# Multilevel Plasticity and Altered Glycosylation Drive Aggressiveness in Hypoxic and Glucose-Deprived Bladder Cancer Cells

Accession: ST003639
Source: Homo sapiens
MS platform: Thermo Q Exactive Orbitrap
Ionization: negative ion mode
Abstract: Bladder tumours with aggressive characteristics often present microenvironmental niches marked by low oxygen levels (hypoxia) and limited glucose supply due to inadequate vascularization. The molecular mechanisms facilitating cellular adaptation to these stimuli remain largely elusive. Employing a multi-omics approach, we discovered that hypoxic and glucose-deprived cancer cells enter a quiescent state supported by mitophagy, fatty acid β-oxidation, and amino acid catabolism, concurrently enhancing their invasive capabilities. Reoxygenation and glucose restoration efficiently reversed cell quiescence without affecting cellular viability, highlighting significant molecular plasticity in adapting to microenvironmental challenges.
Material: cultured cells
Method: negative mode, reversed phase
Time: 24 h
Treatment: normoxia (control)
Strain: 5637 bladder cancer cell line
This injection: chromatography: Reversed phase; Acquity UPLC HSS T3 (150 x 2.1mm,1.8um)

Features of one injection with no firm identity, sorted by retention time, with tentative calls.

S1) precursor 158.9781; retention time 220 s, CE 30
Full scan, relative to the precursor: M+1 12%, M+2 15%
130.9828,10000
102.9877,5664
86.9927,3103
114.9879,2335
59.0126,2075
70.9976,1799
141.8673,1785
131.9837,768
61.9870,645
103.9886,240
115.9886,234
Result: Probably not a sample metabolite as such: magnesium adduct ion, MgC3H3O6-. A better scan would help confirm this.

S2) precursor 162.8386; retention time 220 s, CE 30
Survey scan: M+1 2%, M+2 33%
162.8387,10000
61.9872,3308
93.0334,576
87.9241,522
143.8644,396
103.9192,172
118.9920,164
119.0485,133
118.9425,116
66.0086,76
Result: Likely inorganic or metal-containing ion.

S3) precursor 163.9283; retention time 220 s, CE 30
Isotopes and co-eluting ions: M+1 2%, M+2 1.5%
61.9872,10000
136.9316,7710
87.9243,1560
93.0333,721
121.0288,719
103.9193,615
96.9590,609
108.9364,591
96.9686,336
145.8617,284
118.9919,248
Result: Likely inorganic or metal-containing ion.

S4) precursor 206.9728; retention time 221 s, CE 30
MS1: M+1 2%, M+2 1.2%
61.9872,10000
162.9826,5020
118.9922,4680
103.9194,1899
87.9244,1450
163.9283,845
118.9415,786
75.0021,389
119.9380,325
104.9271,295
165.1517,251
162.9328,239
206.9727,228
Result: Likely inorganic or metal-containing ion.

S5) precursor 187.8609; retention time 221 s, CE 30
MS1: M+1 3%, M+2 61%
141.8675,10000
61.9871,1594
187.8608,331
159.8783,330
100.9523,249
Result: Likely inorganic or metal-containing ion.

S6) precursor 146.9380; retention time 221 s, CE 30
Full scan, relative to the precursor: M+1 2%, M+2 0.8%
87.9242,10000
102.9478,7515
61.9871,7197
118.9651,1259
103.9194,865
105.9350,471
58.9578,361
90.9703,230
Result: Likely inorganic or metal-containing ion.

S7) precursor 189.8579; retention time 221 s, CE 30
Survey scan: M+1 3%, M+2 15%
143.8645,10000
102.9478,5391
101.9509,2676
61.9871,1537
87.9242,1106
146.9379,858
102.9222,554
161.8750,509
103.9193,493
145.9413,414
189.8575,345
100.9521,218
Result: Likely inorganic or metal-containing ion.

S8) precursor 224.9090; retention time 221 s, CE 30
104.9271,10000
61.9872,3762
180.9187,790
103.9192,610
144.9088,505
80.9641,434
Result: Likely inorganic or metal-containing ion.

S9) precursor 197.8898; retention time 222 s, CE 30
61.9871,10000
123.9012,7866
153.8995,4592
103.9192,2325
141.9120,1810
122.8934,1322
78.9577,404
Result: Likely inorganic or metal-containing ion.

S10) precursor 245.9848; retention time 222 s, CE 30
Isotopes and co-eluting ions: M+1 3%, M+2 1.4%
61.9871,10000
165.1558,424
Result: Likely inorganic or metal-containing ion.

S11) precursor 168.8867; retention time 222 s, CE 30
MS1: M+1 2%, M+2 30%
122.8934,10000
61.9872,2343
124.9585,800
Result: Likely inorganic or metal-containing ion.

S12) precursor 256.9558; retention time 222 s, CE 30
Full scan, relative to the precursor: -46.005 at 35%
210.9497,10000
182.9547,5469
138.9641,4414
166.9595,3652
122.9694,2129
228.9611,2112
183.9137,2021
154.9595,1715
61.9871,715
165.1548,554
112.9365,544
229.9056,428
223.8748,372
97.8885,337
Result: Likely inorganic or metal-containing ion.

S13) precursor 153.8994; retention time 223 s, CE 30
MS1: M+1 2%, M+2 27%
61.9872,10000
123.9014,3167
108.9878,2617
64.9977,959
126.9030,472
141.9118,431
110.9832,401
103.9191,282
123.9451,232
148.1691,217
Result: Likely inorganic or metal-containing ion.

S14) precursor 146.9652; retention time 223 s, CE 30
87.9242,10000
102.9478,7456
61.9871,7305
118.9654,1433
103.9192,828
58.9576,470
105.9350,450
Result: Likely inorganic or metal-containing ion. The spectrum may be mixed.

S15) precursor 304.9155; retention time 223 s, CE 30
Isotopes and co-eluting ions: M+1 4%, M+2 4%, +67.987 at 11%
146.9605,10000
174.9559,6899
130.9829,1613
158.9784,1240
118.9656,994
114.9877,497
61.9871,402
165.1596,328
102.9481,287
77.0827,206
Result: Likely inorganic or metal-containing ion.

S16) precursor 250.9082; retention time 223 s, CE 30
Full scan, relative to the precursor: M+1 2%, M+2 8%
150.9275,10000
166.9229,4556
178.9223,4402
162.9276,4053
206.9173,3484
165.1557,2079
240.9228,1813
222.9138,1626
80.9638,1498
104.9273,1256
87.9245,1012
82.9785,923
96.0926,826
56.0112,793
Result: Likely inorganic or metal-containing ion.

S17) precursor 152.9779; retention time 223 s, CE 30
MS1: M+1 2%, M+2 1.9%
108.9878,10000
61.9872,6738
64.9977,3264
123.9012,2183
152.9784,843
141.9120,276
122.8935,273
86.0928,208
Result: Likely inorganic or metal-containing ion.

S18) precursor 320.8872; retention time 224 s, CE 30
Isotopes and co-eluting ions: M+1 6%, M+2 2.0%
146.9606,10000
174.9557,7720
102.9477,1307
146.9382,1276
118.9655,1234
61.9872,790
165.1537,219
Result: Likely inorganic or metal-containing ion.

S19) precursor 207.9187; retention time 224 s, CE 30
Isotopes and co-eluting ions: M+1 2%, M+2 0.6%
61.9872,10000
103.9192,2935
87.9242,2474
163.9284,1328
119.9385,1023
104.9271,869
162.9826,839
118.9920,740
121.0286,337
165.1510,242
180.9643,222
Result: Likely inorganic or metal-containing ion.
